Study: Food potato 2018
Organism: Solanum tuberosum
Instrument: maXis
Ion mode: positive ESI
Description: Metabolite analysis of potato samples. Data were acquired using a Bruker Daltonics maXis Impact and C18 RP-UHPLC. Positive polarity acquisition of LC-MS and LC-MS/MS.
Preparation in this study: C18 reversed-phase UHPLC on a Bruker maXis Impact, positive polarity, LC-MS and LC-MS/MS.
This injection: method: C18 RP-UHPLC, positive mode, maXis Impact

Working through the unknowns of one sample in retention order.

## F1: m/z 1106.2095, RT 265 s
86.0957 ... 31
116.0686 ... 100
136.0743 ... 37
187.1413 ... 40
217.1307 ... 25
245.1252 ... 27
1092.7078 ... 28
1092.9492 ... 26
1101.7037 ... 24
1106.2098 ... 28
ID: Small ions: 116.0686 C5H10NO2+, 86.0957 C5H12N+. Possible markers: 86.0957 (leucine or isoleucine immonium). No confident formula. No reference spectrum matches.

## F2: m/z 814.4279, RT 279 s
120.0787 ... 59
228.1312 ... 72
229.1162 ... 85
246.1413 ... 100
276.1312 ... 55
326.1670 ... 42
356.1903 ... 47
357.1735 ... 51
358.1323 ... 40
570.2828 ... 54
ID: No confident formula. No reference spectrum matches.

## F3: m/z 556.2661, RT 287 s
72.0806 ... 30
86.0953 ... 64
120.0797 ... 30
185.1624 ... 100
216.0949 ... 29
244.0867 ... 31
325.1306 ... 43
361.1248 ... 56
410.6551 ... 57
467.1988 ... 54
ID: Small ions: 86.0953 C5H12N+, 72.0806 C4H10N+. Possible markers: 86.0953 (leucine or isoleucine immonium). No confident formula. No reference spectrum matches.

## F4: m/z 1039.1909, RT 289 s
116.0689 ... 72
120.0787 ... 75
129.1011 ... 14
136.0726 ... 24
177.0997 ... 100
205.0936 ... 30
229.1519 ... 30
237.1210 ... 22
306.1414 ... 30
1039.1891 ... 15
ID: Small ions: 116.0689 C5H10NO2+. No confident formula. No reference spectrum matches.

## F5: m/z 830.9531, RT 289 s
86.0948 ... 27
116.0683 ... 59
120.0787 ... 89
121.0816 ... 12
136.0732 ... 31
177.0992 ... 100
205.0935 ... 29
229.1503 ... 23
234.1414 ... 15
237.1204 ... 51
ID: Small ions: 86.0948 C5H12N+. Possible markers: 86.0948 (leucine or isoleucine immonium). No confident formula. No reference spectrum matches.

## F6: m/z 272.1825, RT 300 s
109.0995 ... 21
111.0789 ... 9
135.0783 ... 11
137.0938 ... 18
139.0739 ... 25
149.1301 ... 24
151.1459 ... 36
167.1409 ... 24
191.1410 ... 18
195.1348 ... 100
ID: Ranked ion formulas (unconfirmed): C12H27NNaO4+ (score 0.10, explains 90%). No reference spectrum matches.

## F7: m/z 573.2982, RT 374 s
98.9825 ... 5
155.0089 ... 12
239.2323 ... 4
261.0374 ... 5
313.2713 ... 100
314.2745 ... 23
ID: Likely the lipid LPI 16:0 (C25H49O12P, [M+H]+). (p = 0.74).
Fragment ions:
- 98.9825 = H4O4P+
- 155.0089 = C3H8O5P+
- 313.2713 = C19H37O3+

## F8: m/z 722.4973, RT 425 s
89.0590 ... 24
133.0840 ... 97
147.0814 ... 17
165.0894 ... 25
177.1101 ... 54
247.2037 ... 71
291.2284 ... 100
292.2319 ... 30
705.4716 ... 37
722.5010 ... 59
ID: Tentatively CCCCCCCCCc1ccc(OCCOCCOCCOCCOCCOCCOCCOCCOCCOCCOCCO)cc1 or a related isomer (C37H68O12, [M+NH4]+). (p = 0.52).
Fragment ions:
- 89.0590 = C4H9O2+
- 133.0840 = C6H13O3+
- 165.0894 = C10H13O2+
- 177.1101 = C8H17O4+
- 247.2037 = C17H27O+
- 291.2284 = C19H31O2+
- 705.4716 = C37H69O12+ (loss of NH3)
- 722.5010 = precursor
Candidates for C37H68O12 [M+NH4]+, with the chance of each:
- CCCCCCCCCc1ccc(OCCOCCOCCOCCOCCOCCOCCOCCOCCOCCOCCO)cc1, p=0.27
- CCCCCCC(C)(C)c1ccc(OCCOCCOCCOCCOCCOCCOCCOCCOCCOCCOCCO)cc1, p=0.14
- CCC(C)CCC(CC)c1ccc(OCCOCCOCCOCCOCCOCCOCCOCCOCCOCCOCCO)cc1, p=0.03
- none of these, p=0.56

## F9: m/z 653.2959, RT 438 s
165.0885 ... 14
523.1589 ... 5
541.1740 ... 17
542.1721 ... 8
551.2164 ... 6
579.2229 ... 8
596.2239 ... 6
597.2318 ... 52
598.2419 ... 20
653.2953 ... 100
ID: Mass differences fit C4H8 to 597.2318. Ranked ion formulas (unconfirmed): C40H42N2NaO5+ (score 0.38, explains 91%). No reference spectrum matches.
